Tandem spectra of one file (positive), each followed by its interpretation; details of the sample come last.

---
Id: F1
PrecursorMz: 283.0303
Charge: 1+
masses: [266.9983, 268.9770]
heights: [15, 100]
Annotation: Reads as inorganic or metal-containing ion. Elutes at 3.9 min.

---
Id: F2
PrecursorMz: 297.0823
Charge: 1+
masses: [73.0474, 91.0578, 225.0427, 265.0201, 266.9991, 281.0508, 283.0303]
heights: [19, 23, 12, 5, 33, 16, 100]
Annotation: Probably not a sample metabolite as such: iron adduct ion, FeC10H25O4S+. Elutes at 3.9 min.

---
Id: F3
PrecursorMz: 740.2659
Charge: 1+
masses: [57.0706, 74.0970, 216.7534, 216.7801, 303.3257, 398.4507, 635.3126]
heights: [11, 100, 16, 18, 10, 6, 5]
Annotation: Fragments with one fitting formula: 74.0970 C4H12N+, 57.0706 C4H9+. Elutes at 3.9 min.

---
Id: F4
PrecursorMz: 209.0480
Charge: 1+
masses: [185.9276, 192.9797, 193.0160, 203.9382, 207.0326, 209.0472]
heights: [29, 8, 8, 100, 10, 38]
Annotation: Reads as inorganic or metal-containing ion. Elutes at 3.9 min.

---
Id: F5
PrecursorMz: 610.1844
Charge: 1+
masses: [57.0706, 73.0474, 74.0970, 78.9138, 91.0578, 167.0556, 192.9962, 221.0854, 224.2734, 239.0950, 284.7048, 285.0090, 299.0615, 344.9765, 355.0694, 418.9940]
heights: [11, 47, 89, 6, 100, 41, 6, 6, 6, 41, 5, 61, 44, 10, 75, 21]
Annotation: Reads as siloxane background ion. Elutes at 3.9 min.

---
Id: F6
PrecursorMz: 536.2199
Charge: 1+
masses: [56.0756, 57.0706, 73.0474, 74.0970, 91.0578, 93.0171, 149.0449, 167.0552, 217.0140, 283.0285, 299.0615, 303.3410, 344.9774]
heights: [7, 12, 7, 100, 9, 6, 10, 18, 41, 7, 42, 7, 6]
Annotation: Reads as siloxane background ion. Elutes at 3.9 min.

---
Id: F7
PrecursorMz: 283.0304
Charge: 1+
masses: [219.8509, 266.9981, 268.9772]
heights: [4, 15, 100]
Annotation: Reads as inorganic or metal-containing ion. Elutes at 4.0 min.

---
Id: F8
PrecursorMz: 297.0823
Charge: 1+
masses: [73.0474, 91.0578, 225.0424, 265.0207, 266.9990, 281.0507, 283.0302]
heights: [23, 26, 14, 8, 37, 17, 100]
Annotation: Probably not a sample metabolite as such: iron adduct ion, FeC10H25O4S+. Elutes at 4.0 min.

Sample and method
Mass spectrometer: Q Exactive HF
Preparation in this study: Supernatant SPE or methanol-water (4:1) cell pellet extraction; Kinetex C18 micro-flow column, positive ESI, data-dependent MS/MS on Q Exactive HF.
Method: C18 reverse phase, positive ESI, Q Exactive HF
Run type: pooled QC
Project: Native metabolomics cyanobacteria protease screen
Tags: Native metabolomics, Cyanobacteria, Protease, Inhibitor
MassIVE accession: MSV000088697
